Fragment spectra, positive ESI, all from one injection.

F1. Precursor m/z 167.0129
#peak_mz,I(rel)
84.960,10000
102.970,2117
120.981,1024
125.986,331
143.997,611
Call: Likely inorganic or metal-containing ion. RT 71 s.

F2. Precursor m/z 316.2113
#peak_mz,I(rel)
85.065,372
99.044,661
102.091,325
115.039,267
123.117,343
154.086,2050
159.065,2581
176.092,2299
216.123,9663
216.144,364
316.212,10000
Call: [M+H]+ of C16H29NO5; best candidate, uncertain: COC(=O)CCC(=O)OCCN1C(C)(C)CC(O)CC1(C)C. RT 88 s.
Peaks:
99.044 C5H7O2+
154.086 C8H12NO2+
159.065 C7H11O4+
176.092 C7H14NO4+
216.123 C10H18NO4+
316.212 precursor
Chance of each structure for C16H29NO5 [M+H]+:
COC(=O)CCC(=O)OCCN1C(C)(C)CC(O)CC1(C)C, p=0.64
C=C(CC(=O)OC)OOCCN1C(C)(C)CC(O)CC1(C)C, p=0.06
COC(=O)CCC(=O)OCCN1C(C)(C)CCC(O)C1(C)C, p=0.03
not listed, p=0.27

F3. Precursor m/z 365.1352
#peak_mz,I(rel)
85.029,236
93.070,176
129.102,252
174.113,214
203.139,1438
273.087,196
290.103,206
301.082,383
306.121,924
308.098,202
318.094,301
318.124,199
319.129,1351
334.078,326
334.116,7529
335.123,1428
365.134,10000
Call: Ion formula probably C17H21N2O7+. RT 107 s.
Peaks:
301.082 C15H13N2O5+ (C2H8O2 lost)
306.121 C15H18N2O5+•
319.129 C16H19N2O5+ (CH2O2 lost)
334.116 C16H18N2O6+•
335.123 C16H19N2O6+ (CH2O lost)
365.134 precursor

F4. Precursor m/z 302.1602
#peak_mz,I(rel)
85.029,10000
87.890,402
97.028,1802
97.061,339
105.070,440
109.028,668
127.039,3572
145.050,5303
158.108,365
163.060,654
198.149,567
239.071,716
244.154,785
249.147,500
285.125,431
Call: [M+NH4]+ of C14H20O6; probably Phenylethyl 2-Glucoside, OCC1OC(OCCc2ccccc2)C(O)C(O)C1O or a near isomer. Likely class: Organooxygen compounds. RT 130 s.
Peaks:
85.029 C4H5O2+
97.028 C5H5O2+
105.070 C8H9+
109.028 C6H5O2+
127.039 C6H7O3+
145.050 C6H9O4+
163.060 C6H11O5+
198.149 C11H20NO2+
244.154 C12H22NO4+ (C2H2O2 lost)
Chance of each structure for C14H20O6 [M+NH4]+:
Phenylethyl 2-Glucoside, OCC1OC(OCCc2ccccc2)C(O)C(O)C1O, p=0.89
not listed, p=0.11

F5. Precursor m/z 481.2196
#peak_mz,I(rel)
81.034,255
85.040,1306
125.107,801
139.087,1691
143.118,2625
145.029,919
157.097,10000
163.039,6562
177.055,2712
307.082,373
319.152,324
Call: Tentative formulas, best first: C24H29N6O5+ (100% of fragment height); C23H33N2O9+ (95% of fragment height). Low-mass fragments fit 157.097 C7H13N2O2+, 143.118 C7H15N2O+, 139.087 C7H11N2O+, 125.107 C7H13N2+, 85.040 C3H5N2O+. RT 146 s.

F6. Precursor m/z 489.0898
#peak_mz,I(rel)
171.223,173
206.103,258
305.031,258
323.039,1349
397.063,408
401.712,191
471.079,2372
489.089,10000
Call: Tentative formulas, best first: C20H17N4O11+ (84% of fragment height). Mass differences fit H2O to 471.079. RT 238 s.

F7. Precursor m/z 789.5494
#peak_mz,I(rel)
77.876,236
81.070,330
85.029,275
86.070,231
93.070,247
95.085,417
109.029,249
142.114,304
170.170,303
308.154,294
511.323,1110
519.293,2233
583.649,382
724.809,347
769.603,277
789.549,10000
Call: Low-mass fragments fit 109.029 C6H5O2+, 95.085 C7H11+, 93.070 C7H9+, 85.029 C4H5O2+, 81.070 C6H9+. RT 414 s.

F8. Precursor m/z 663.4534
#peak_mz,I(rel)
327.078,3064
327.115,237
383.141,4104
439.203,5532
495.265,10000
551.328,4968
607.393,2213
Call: Likely Tris(2,4-di-tert-butylphenyl)phosphate, CC(C)(C)c1ccc(OP(=O)(Oc2ccc(C(C)(C)C)cc2C(C)(C)C)Oc2ccc(C(C)(C)C)cc2C(C)(C)C)c(C(C)(C)C)c1 (C42H63O4P, [M+H]+). Likely class: Organic phosphoric acids and derivatives. RT 449 s.
Peaks:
327.078 C18H16O4P+
383.141 C22H24O4P+
439.203 C26H32O4P+
495.265 C30H40O4P+
551.328 C34H48O4P+
607.393 C38H56O4P+ (C4H8 lost)
Chance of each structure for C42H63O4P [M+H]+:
Tris(2,4-di-tert-butylphenyl)phosphate, CC(C)(C)c1ccc(OP(=O)(Oc2ccc(C(C)(C)C)cc2C(C)(C)C)Oc2ccc(C(C)(C)C)cc2C(C)(C)C)c(C(C)(C)C)c1, p=0.77
tris(3,5-ditert-butylphenyl) phosphate, CC(C)(C)c1cc(OP(=O)(Oc2cc(C(C)(C)C)cc(C(C)(C)C)c2)Oc2cc(C(C)(C)C)cc(C(C)(C)C)c2)cc(C(C)(C)C)c1, p=0.04
not listed, p=0.19

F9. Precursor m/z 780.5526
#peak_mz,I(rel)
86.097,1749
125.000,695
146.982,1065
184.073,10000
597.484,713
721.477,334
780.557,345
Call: Probably PC 36:5, C44H78NO8P, as [M+H]+. RT 462 s.
Peaks:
86.097 C5H12N+
125.000 C2H6O4P+
184.073 C5H15NO4P+
597.484 C32H70O7P+
780.557 precursor

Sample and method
Species: Cucumis melo (melon)
Acquired on: Q Exactive
Study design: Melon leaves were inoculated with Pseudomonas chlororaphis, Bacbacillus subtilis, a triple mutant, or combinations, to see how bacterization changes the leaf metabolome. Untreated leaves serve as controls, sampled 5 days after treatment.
Sample metadata: material: leaves; treatment: Pseudomonas chlororaphis 1606 alone; time: 5 days
Title: bacterized leaves
MassIVE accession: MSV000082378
